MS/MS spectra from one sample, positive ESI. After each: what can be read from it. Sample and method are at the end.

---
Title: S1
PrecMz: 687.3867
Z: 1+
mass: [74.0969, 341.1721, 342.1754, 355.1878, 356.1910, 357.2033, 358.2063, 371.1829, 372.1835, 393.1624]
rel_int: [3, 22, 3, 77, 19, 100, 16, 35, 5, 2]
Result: Best ion formula, uncertain: C40H56NaO8+. Retention 362 s.
Peaks: 371.1829: C20H28NaO5+; 357.2033: C20H30NaO4+; 355.1878: C20H28NaO4+; 341.1721: C19H26NaO4+

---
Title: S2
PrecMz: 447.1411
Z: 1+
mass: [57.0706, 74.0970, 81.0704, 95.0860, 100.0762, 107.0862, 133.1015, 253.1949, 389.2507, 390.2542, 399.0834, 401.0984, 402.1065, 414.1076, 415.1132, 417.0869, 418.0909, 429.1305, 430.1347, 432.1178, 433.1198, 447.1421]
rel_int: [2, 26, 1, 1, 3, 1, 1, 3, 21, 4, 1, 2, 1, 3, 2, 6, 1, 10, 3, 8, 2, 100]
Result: Losses from the precursor: H2O to 429.1305. Low-mass fragments fit 100.0762 C5H10NO+, 74.0970 C4H12N+. Retention 363 s.

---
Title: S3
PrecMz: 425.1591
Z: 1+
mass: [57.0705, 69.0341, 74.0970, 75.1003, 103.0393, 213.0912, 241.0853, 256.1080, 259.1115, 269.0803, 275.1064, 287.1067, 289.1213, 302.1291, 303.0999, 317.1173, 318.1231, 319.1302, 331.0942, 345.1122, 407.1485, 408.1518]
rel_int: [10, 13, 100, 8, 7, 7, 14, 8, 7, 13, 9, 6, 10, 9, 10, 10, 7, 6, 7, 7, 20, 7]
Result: Losses from the precursor: H2O to 407.1485. Low-mass fragments fit 103.0393 C4H7O3+, 74.0970 C4H12N+. Retention 364 s.

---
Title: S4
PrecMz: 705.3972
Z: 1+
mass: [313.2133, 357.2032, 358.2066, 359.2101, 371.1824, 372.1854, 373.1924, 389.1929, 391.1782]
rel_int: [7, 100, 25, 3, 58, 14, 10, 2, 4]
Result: Best ion formula, uncertain: C40H58NaO9+. Retention 366 s.
Peaks: 371.1824: C20H28NaO5+; 357.2032: C20H30NaO4+; 313.2133: C19H30NaO2+

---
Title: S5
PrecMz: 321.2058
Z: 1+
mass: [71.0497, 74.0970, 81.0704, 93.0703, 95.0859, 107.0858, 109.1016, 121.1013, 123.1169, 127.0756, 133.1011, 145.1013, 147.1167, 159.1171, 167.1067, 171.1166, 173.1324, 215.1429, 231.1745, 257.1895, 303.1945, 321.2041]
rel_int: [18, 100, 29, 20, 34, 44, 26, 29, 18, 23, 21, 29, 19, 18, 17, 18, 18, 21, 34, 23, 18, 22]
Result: C19H29O4+; most likely C19H28O4 as [M+H]+. No structure assigned. Retention 368 s.
Structure candidates for C19H28O4 [M+H]+, most likely first: CC1(C(=O)O)CCCC2(C)C3CCC4(O)CC3(CCC12)CC4=O 10%; 3-HYDROXY-4-(SUCCIN-2-YL)-CARYOLANE delta-LACTONE, CC12CCC3C(CC3(C)C)C3(C1)OC(=O)CC(C(=O)O)C3CC2 3%; CC1(C(=O)O)CCCC2(C)C3CCC4CC3(CCC12)CC(=O)O4 3%; something else 84%
Peaks: 321.2041: C19H29O4+ (precursor); 257.1895: C18H25O+; 231.1745: C16H23O+; 215.1429: C15H19O+; 171.1166: C13H15+; 167.1067: C10H15O2+; 127.0756: C7H11O2+; 109.1016: C8H13+; 107.0858: C8H11+; 95.0859: C7H11+; 93.0703: C7H9+; 81.0704: C6H9+; 71.0497: C4H7O+

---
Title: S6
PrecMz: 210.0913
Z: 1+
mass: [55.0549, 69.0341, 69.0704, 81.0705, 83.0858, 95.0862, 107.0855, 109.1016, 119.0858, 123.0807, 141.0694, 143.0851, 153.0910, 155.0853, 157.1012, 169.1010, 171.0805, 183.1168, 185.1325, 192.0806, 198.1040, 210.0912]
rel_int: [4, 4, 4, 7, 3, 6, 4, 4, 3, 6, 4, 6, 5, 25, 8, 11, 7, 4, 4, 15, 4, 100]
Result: C14H12NO+; most likely C14H11NO as [M+H]+. No structure assigned. Retention 369 s.

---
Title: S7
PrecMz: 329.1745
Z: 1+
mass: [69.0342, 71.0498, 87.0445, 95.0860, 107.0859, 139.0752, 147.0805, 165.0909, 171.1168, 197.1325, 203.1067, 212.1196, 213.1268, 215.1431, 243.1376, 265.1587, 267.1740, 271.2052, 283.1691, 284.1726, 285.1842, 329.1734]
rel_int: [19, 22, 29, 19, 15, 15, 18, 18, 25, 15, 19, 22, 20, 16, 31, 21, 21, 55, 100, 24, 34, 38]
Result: Tentatively Crocetin, CC(C=CC=C(C)C(=O)O)=CC=CC=C(C)C=CC=C(C)C(=O)O (C20H24O4, [M+H]+). Retention 369 s.
Structure candidates for C20H24O4 [M+H]+, most likely first: Crocetin, CC(C=CC=C(C)C(=O)O)=CC=CC=C(C)C=CC=C(C)C(=O)O 66%; CC1CCC2=C(CC3CC2(C)C(=O)O3)C1(C)CC(=O)c1ccco1 6%; C=C1CC23CC1CCC2C12CC=C(C)C(C)(C(=O)O1)C2C3C(=O)O 4%; something else 24%
Peaks: 329.1734: C20H25O4+ (precursor); 283.1691: C19H23O2+; 267.1740: C19H23O+; 265.1587: C19H21O+; 243.1376: C16H19O2+; 215.1431: C15H19O+; 213.1268: C15H17O+; 212.1196: C15H16O+•; 203.1067: C13H15O2+; 197.1325: C15H17+; 171.1168: C13H15+; 165.0909: C10H13O2+; 147.0805: C10H11O+; 139.0752: C8H11O2+; 107.0859: C8H11+; 95.0860: C7H11+; 87.0445: C4H7O2+; 71.0498: C4H7O+; 69.0342: C4H5O+

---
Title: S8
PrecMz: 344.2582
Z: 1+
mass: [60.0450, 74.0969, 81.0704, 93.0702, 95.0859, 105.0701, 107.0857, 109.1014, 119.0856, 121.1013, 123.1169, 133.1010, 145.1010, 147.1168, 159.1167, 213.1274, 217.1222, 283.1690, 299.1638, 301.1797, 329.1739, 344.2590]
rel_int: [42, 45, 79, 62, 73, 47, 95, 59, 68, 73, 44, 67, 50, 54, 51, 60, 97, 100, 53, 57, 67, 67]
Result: Composition C22H34NO2+; not identified further. Retention 372 s.
Peaks: 344.2590: C22H34NO2+ (precursor); 217.1222: C14H17O2+; 213.1274: C15H17O+; 119.0856: C9H11+; 109.1014: C8H13+; 107.0857: C8H11+; 105.0701: C8H9+; 95.0859: C7H11+; 93.0702: C7H9+; 81.0704: C6H9+; 74.0969: C4H12N+; 60.0450: C2H6NO+

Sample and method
Source given for the study: environmental samples
Acquired on: Q Exactive HF
Preparation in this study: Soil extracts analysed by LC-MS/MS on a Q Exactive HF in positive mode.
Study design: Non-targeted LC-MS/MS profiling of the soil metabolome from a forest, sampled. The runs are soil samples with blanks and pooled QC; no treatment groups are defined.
Sample: material: forest soil; method: positive mode LC-MS/MS, Q Exactive HF; setting: forest
Title: Tuebingen Forest Soil Meta-Metabolome
